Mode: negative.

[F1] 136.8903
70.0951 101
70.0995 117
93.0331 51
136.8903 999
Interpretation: Reads as inorganic or metal-containing ion. A better scan would help confirm this. Observed at 2.4 min. Energy setting: 21.5.

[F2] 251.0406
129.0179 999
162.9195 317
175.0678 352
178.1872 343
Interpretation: Ion formula probably C8H11O9-. A better scan would help confirm this. Observed at 2.4 min. Energy setting: 21.5.

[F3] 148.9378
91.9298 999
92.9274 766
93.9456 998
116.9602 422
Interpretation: Reads as inorganic or metal-containing ion. A better scan would help confirm this. The spectrum may be mixed. Observed at 2.4 min. Energy setting: 21.5.

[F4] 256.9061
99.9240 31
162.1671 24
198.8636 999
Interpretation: Reads as inorganic or metal-containing ion. Observed at 2.4 min. Energy setting: 21.5.

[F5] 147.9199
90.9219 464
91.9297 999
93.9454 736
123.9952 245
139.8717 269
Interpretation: Reads as inorganic or metal-containing ion. Observed at 2.5 min. Energy setting: 21.5.

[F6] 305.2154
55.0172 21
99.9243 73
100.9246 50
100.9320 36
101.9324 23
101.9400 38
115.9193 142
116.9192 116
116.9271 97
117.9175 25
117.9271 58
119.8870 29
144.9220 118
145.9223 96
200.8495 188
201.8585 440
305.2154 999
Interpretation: Ion formula probably C16H33O3S-. Much of the strong signal is not assigned to this ion. The spectrum may be mixed. Observed at 2.5 min. Energy setting: 21.5.

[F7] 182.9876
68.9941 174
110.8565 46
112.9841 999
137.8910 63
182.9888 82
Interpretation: Reads as inorganic or metal-containing ion. A better scan would help confirm this. Observed at 2.5 min. Energy setting: 21.5.

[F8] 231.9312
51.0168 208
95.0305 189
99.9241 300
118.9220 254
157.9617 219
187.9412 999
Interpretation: Reads as inorganic or metal-containing ion. Observed at 2.5 min. Energy setting: 21.5.

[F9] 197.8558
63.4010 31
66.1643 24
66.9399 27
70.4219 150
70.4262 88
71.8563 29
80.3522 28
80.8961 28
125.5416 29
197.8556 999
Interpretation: Reads as inorganic or metal-containing ion. A better scan would help confirm this. Observed at 2.5 min. Energy setting: 21.5.

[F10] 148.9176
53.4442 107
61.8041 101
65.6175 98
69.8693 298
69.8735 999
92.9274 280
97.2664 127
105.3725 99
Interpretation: Reads as inorganic or metal-containing ion. A better scan would help confirm this. Observed at 2.5 min. Energy setting: 21.5.

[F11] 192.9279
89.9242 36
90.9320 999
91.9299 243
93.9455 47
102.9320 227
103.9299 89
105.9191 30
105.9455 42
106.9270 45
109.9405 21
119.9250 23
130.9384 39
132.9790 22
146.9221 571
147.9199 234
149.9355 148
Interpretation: Reads as inorganic or metal-containing ion. Observed at 2.5 min. Energy setting: 21.5.

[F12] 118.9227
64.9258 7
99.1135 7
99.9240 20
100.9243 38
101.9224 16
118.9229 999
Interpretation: Reads as inorganic or metal-containing ion. Observed at 2.5 min. Energy setting: 21.5.

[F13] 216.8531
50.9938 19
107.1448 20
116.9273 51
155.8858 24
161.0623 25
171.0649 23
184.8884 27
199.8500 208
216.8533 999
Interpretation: Reads as inorganic or metal-containing ion. Observed at 2.5 min. Energy setting: 21.5.

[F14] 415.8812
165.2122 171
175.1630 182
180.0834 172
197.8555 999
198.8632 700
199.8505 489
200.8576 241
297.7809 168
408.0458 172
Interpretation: Reads as inorganic or metal-containing ion. Observed at 2.5 min. Energy setting: 21.5.

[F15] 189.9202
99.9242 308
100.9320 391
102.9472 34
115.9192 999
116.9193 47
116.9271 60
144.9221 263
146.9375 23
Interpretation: Reads as inorganic or metal-containing ion. Observed at 2.5 min. Energy setting: 21.5.

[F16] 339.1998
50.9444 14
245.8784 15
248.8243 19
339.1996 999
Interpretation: Ion formula probably C19H31O3S-. A better scan would help confirm this. Observed at 2.5 min. Energy setting: 21.5.

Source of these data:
Organism: Solanum lycopersicum
Acquired on: Thermo Q Exactive Plus Orbitrap
Study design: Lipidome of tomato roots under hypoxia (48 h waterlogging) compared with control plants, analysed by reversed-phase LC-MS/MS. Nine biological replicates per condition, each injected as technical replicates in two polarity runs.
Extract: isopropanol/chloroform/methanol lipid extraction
Treatment: hypoxia (48 h waterlogging)
Strain: Moneymaker
Method: C30 reversed phase, negative mode
Material: roots
Title: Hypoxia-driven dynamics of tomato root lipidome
